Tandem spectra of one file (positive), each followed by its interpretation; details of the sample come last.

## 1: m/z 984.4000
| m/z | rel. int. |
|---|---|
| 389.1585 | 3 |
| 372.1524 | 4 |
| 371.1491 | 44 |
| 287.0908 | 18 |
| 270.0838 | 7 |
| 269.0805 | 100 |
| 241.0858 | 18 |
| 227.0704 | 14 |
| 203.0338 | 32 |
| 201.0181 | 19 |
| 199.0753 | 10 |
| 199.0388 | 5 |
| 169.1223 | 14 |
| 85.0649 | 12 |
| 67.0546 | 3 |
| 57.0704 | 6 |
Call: By mass alone: 85.0649 C5H9O+, 57.0704 C4H9+. tR 534 s.

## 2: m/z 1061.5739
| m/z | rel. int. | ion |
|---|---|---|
| 449.1669 | 6 |  |
| 431.1560 | 10 |  |
| 413.1439 | 3 |  |
| 322.1386 | 4 |  |
| 308.1235 | 10 | C14H18N3O5+ |
| 305.1117 | 9 |  |
| 304.1283 | 5 | C15H18N3O4+ |
| 277.1176 | 4 | C14H17N2O4+ |
| 259.1074 | 11 | C14H15N2O3+ |
| 255.0972 | 7 | C11H15N2O5+ |
| 237.0867 | 5 | C11H13N2O4+ |
| 213.0864 | 4 | C9H13N2O4+ |
| 197.0920 | 5 | C9H13N2O3+ |
| 195.0763 | 8 | C9H11N2O3+ |
| 185.0920 | 6 | C8H13N2O3+ |
| 167.0815 | 7 | C8H11N2O2+ |
| 147.0437 | 3 |  |
| 145.0971 | 22 | C6H13N2O2+ |
| 141.0657 | 7 | C6H9N2O2+ |
| 131.0815 | 7 | C5H11N2O2+ |
| 100.0756 | 15 | C5H10NO+ |
| 100.0391 | 3 |  |
| 86.0601 | 100 | C4H8NO+ |
| 84.0444 | 16 | C4H6NO+ |
| 68.0498 | 9 | C4H6N+ |
Call: [M+H-H2O]+ of C51H82N8O17; a weak lead is Pneumocandin A0, CCC(C)CC(C)CCCCCCCCC(=O)NC1CC(O)C(O)NC(=O)C2C(O)C(C)CN2C(=O)C(C(O)CC(N)=O)NC(=O)C(C(O)C(O)c2ccc(O)cc2)NC(=O)C2CC(O)CN2C(=O)C(C(C)O)NC1=O or something close to it. Estimated probability 0.64. tR 535 s.
Possible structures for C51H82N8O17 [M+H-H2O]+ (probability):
- Pneumocandin A0, CCC(C)CC(C)CCCCCCCCC(=O)NC1CC(O)C(O)NC(=O)C2C(O)C(C)CN2C(=O)C(C(O)CC(N)=O)NC(=O)C(C(O)C(O)c2ccc(O)cc2)NC(=O)C2CC(O)CN2C(=O)C(C(C)O)NC1=O (0.64)
- aculeacin A, CCCCCCCCCCCCCCCC(=O)NC1CC(O)C(O)NC(=O)C2C(O)C(C)CN2C(=O)C(C(O)CC(N)=O)NC(=O)C(C(O)C(O)c2ccc(O)cc2)NC(=O)C2CC(O)CN2C(=O)C(C(C)O)NC1=O (0.05)
- something else (0.31)

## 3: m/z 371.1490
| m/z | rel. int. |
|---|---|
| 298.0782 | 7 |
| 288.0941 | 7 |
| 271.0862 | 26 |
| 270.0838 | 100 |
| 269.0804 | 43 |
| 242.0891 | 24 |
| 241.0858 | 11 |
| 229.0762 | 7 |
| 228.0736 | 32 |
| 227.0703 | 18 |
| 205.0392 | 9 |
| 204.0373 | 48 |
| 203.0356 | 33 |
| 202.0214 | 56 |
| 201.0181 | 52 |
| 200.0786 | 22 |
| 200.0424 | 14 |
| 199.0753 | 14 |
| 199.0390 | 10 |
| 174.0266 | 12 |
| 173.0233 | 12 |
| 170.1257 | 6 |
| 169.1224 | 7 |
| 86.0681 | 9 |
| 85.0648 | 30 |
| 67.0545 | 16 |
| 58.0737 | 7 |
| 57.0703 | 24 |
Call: The ion is C21H23O6+. Some main peaks are unassigned, so the spectrum may be mixed. tR 535 s.

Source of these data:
Instrument: Q-Exactive plus
Run type: standard
Material: NIH standard mixture
Method: MS1 resolution 17K, TOP8
Dose: concentration level 1
Data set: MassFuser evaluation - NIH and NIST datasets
